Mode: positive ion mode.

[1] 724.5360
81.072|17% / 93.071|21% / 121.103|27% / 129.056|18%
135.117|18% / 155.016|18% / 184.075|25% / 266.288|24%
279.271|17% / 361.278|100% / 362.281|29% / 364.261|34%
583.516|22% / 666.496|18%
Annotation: Ion formula probably C41H75NO7P+. This scan alone may not settle the call. Confidence 0.77. Retention 9.1 min.
Fragment ions: m/z 279.271 C19H35O+ | m/z 135.117 C10H15+ | m/z 129.056 C6H9O3+ | m/z 93.071 C7H9+ | m/z 81.072 C6H9+

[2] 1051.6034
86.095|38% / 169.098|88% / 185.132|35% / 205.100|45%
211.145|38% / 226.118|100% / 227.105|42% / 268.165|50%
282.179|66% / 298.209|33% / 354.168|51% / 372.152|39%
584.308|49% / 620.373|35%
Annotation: By mass alone: 86.095 C5H12N+. Formula: undetermined. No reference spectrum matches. Retention 4.7 min.

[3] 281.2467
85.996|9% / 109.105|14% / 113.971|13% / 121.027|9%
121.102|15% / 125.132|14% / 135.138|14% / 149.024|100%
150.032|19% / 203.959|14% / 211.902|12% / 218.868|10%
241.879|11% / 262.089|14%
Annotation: Ion formula probably C18H33O2+. This scan alone may not settle the call. Some main peaks are unassigned, so the spectrum may be mixed. Retention 7.4 min.

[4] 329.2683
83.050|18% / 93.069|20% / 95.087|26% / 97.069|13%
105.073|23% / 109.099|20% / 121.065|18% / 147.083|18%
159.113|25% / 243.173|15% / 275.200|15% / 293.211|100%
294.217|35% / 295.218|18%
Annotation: By mass alone: 95.087 C7H11+. Formula: undetermined. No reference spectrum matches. Retention 6.3 min.

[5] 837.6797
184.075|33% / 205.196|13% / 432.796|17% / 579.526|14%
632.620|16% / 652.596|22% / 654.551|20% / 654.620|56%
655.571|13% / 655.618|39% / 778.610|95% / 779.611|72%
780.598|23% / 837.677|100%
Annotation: Ion formula probably C47H95N2NaO6P+. Confidence 0.70. Retention 8.7 min.
Fragment ions: m/z 779.611 C43H85N2NaO6P+ loss of C4H10 | m/z 778.610 C44H86NNaO6P+ loss of C3H9N | m/z 205.196 C15H25+

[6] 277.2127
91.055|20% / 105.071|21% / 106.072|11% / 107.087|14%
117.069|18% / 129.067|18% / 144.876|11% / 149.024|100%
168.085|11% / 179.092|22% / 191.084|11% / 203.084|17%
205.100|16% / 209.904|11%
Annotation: Formula: undetermined. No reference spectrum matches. Retention 7.3 min.

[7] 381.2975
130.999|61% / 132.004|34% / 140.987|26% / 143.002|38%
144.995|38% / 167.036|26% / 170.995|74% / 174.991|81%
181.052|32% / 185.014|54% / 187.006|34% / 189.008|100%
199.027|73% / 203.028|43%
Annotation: Composition C21H42NaO4+; not identified further. This ion alone may not settle the call. Some main peaks are unassigned, so the spectrum may be mixed. Retention 8.5 min.

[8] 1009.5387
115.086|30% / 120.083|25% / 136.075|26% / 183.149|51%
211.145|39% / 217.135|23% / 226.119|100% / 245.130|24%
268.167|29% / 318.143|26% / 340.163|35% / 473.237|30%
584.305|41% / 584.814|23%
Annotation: By mass alone: 115.086 C5H11N2O+. Formula: undetermined. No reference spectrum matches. Retention 4.8 min.

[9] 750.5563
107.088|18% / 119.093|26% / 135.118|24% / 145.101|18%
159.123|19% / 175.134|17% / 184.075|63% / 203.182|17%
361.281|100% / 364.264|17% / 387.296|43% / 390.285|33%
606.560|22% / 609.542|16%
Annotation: Mass differences fit C2H8NO4P to 609.542. By mass alone: 135.118 C10H15+. Formula: undetermined. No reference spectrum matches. Retention 9.3 min.

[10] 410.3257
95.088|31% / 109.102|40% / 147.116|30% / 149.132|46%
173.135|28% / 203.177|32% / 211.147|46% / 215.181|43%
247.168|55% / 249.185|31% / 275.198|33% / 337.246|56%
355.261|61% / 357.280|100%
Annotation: Composition C24H44NO4+; not identified further. This scan alone may not settle the call. Some main peaks are unassigned, so the spectrum may be mixed. Retention 6.0 min.

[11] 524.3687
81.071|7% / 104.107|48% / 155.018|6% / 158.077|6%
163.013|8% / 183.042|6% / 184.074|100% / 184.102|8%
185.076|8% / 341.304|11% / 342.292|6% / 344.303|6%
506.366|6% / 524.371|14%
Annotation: Ion formula probably C26H55NO7P+. Confidence 0.84. Retention 7.2 min.
Fragment ions: m/z 524.371 precursor | m/z 506.366 C26H53NO6P+ loss of H2O | m/z 341.304 C21H41O3+ loss of C5H14NO4P | m/z 183.042 C5H12O5P+ | m/z 104.107 C5H14NO+ | m/z 81.071 C6H9+

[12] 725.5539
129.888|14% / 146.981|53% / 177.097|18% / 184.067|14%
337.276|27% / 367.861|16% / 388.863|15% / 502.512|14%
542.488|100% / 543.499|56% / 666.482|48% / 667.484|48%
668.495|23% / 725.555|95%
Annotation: Tentatively the lipid SM 34:1;O2 (C39H79N2O6P, [M+Na]+). Confidence 0.56. Retention 8.7 min.
Fragment ions: m/z 725.555 precursor | m/z 668.495 C36H72NNaO6P+ loss of C3H7N | m/z 667.484 C35H69N2NaO6P+ loss of C4H10 | m/z 666.482 C36H70NNaO6P+ loss of C3H9N

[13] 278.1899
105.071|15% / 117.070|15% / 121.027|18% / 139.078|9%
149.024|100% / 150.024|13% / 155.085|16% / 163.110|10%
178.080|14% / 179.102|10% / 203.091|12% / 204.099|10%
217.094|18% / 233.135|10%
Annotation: Ion formula probably C20H24N+. Some main peaks are unassigned, so the spectrum may be mixed. Retention 7.4 min.

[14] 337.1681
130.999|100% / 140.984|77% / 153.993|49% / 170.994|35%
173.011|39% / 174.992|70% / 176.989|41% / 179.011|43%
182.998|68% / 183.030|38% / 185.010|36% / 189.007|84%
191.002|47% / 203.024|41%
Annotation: Likely metal adduct ion. This scan alone may not settle the call. Confidence 0.70. Retention 8.1 min.

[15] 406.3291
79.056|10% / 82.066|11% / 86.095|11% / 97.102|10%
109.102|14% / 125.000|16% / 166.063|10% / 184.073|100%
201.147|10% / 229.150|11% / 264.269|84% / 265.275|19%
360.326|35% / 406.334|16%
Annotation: Mass differences fit CH2O2 to 360.326. By mass alone: 109.102 C8H13+, 97.102 C7H13+, 86.095 C5H12N+, 82.066 C5H8N+, 79.056 C6H7+. Formula: undetermined. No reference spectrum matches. Retention 8.5 min.

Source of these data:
Source: Homo sapiens
Mass spectrometer: maXis
Material: breast milk
Method: RPLC positive mode, maXis impact HD
Title: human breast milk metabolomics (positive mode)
